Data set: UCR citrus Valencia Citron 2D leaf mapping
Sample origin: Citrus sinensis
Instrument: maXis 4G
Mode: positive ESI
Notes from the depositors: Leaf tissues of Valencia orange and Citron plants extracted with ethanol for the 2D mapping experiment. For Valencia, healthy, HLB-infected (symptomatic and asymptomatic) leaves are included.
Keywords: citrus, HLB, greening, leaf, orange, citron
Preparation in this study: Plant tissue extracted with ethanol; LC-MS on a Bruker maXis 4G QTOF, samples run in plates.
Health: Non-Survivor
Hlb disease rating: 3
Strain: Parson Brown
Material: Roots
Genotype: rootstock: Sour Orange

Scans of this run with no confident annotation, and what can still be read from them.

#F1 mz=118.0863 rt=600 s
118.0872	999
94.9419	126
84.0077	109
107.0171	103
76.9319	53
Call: Tentative composition C5H12NO2+.

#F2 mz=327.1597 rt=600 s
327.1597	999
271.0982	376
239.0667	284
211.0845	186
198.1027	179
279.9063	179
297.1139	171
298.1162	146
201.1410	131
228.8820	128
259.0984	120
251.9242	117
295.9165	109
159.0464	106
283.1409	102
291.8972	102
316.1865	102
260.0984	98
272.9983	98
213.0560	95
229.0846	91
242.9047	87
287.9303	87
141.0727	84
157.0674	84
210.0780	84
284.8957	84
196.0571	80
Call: Mass differences fit C4H8 to 271.0982, C5H8 to 259.0984. Tentative composition C20H23O4+.

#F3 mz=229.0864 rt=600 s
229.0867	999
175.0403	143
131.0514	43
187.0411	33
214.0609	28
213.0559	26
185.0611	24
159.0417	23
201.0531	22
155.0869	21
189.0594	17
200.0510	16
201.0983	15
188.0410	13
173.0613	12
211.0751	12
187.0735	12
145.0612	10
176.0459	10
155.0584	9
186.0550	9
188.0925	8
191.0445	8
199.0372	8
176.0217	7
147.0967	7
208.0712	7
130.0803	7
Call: Mass differences fit C2H2O3 to 155.0869. Likely formula C14H12O3 ([M+H]+, ion C14H13O3+). Class: Coumarins and derivatives. A better scan would help confirm this. Estimated probability 0.80.
Chance of each structure for C14H12O3 [M+H]+: Seselin, CC1(C)C=Cc2c(ccc3ccc(=O)oc23)O1 8% | angenomalin, C=C(C)C1Cc2c(ccc3ccc(=O)oc23)O1 7% | none of these 85%

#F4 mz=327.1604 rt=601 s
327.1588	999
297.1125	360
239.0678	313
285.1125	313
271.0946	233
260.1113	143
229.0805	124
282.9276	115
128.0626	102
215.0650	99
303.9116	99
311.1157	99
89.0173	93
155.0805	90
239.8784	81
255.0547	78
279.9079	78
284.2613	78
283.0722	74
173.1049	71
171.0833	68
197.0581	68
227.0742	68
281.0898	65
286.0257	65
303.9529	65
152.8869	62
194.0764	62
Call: Mass differences fit C3H6 to 285.1125. Main product ions: 297.1125 C18H17O4+, 239.0678 C15H11O3+. Tentative composition C20H23O4+.

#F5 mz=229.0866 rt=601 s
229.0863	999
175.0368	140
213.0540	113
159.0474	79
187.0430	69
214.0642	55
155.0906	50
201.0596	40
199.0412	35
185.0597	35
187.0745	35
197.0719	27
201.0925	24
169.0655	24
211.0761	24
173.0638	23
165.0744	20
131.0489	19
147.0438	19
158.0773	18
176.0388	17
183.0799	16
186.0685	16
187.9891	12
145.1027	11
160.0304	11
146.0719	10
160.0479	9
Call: Mass differences fit H2O to 211.0761, CO to 201.0925, C2H2O to 187.0745, C2H4O2 to 169.0655. Ion formula C14H13O3+; adduct and structure open. A better scan would help confirm this.

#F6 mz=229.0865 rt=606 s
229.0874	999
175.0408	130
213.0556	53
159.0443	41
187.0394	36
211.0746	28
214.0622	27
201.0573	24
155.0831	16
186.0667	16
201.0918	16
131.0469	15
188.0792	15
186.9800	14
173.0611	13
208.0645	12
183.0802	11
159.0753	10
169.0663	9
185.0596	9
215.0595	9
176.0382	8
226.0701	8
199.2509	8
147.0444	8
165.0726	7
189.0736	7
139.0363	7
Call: Mass differences fit H2O to 211.0746, CO to 201.0918, C3H6 to 187.0394. Assigned ions: 213.0556 C13H9O3+, 159.0443 C10H7O2+. Likely formula C14H12O3 ([M+H]+, ion C14H13O3+). Estimated probability 0.95.
Chance of each structure for C14H12O3 [M+H]+: Seselin, CC1(C)C=Cc2c(ccc3ccc(=O)oc23)O1 19% | Xanthyletin, CC1(C)C=Cc2cc3ccc(=O)oc3cc2O1 11% | none of these 70%

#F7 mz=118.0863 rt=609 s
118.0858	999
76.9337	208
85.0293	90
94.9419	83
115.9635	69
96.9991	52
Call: Tentative composition C5H12NO2+.

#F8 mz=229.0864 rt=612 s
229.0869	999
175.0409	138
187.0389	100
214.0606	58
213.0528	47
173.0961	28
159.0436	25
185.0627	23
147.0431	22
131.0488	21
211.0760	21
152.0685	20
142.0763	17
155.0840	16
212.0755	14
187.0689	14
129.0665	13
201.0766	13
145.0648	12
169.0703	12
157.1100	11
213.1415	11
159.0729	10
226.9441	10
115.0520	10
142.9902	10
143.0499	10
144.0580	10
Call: Mass differences fit H2O to 211.0760, C3H6 to 187.0389. Likely formula C14H12O3 ([M+H]+, ion C14H13O3+). Estimated probability 0.91.
Chance of each structure for C14H12O3 [M+H]+: Seselin, CC1(C)C=Cc2c(ccc3ccc(=O)oc23)O1 18% | Xanthyletin, CC1(C)C=Cc2cc3ccc(=O)oc3cc2O1 11% | none of these 71%

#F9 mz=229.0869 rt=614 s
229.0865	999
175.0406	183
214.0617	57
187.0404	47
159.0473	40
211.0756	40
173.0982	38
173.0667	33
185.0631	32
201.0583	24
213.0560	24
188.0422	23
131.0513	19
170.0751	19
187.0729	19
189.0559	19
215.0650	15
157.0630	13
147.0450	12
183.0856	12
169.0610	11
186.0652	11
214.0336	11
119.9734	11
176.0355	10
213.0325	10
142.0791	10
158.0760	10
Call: Mass differences fit H2O to 211.0756, C3H6 to 187.0404. Ion formula C14H13O3+; adduct and structure open. A better scan would help confirm this.

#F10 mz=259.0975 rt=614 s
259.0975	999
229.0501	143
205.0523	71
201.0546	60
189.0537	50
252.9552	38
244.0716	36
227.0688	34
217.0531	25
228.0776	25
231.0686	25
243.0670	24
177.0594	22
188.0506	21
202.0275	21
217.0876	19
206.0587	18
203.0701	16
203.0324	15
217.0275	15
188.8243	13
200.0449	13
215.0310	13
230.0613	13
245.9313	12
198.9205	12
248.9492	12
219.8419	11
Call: Mass differences fit C2H2O to 217.0876. Likely formula C15H14O4 ([M+H]+, ion C15H15O4+). Estimated probability 0.74.

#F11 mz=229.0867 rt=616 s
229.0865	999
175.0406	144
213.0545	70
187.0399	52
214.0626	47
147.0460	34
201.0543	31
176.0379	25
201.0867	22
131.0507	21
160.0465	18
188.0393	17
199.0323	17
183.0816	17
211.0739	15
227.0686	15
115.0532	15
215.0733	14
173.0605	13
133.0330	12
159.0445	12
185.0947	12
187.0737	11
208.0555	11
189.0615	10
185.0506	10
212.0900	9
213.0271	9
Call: Mass differences fit C2H4 to 201.0543, C3H6 to 187.0399, CH2O2 to 183.0816. Ion formula C14H13O3+; adduct and structure open. A better scan would help confirm this.

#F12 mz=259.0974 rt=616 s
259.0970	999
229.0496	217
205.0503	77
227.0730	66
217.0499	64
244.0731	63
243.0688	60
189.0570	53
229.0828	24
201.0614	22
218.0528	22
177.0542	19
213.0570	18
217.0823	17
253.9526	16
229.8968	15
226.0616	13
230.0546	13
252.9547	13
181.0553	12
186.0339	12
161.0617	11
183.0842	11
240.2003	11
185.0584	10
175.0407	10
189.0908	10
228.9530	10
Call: Mass differences fit C3H6 to 217.0499. Likely formula C15H14O4 ([M+H]+, ion C15H15O4+). A better scan would help confirm this. Estimated probability 0.73.
Chance of each structure for C15H14O4 [M+H]+: 5-Methoxyseselin, COc1cc2c(c3oc(=O)ccc13)C=CC(C)(C)O2 6% | Alloxanthoxyletin, COc1cc2oc(=O)ccc2c2c1C=CC(C)(C)O2 5% | Xanthoxyletin, COc1c2c(cc3oc(=O)ccc13)OC(C)(C)C=C2 3% | none of these 86%

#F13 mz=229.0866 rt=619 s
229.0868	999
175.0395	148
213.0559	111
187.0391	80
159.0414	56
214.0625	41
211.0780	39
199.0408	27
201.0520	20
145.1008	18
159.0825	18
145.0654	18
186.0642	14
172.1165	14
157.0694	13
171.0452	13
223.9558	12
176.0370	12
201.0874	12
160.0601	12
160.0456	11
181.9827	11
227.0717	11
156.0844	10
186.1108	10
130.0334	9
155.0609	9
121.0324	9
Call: Mass differences fit C3H6 to 187.0391. Likely formula C14H12O3 ([M+H]+, ion C14H13O3+). A better scan would help confirm this. Estimated probability 0.80.
Chance of each structure for C14H12O3 [M+H]+: Seselin, CC1(C)C=Cc2c(ccc3ccc(=O)oc23)O1 8% | angenomalin, C=C(C)C1Cc2c(ccc3ccc(=O)oc23)O1 7% | none of these 85%

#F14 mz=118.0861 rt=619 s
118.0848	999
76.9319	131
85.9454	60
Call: Tentative composition C5H12NO2+.

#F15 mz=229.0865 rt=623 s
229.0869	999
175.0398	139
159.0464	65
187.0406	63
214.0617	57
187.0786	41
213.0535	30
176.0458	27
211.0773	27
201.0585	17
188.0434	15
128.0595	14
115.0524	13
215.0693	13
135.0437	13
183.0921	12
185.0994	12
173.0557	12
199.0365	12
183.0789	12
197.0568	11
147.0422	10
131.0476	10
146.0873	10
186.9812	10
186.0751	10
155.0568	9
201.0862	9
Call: Mass differences fit C3H6 to 187.0406. Ion formula C14H13O3+; adduct and structure open. A better scan would help confirm this.

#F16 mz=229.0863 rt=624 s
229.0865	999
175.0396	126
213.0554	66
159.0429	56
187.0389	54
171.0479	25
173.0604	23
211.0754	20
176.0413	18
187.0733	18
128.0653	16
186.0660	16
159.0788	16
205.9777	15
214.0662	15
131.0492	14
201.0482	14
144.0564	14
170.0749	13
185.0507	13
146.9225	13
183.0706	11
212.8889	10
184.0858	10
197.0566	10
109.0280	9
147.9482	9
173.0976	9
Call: Mass differences fit H2O to 211.0754, C3H6 to 187.0389. Likely formula C14H12O3 ([M+H]+, ion C14H13O3+). Estimated probability 0.90.
Chance of each structure for C14H12O3 [M+H]+: Seselin, CC1(C)C=Cc2c(ccc3ccc(=O)oc23)O1 18% | Xanthyletin, CC1(C)C=Cc2cc3ccc(=O)oc3cc2O1 11% | none of these 71%

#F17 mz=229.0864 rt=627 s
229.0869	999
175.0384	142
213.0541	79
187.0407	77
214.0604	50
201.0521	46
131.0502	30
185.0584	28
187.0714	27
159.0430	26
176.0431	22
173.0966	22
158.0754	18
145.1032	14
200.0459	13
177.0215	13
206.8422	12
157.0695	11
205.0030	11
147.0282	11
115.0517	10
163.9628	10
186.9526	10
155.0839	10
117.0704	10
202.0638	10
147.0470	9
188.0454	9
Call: Mass differences fit C3H6 to 187.0407. Likely formula C14H12O3 ([M+H]+, ion C14H13O3+). A better scan would help confirm this. Estimated probability 0.80.
Chance of each structure for C14H12O3 [M+H]+: Seselin, CC1(C)C=Cc2c(ccc3ccc(=O)oc23)O1 8% | angenomalin, C=C(C)C1Cc2c(ccc3ccc(=O)oc23)O1 7% | none of these 85%

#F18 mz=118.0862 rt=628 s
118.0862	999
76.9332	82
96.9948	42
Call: Ion formula C5H12NO2+; adduct and structure open. A better scan would help confirm this.

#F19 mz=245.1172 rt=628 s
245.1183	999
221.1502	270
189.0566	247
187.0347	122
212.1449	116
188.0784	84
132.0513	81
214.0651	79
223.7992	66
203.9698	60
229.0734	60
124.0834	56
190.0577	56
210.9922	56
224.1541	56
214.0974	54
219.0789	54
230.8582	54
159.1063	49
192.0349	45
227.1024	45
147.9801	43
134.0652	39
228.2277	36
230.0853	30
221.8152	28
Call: Ion formula C15H17O3+; adduct and structure open. A better scan would help confirm this.
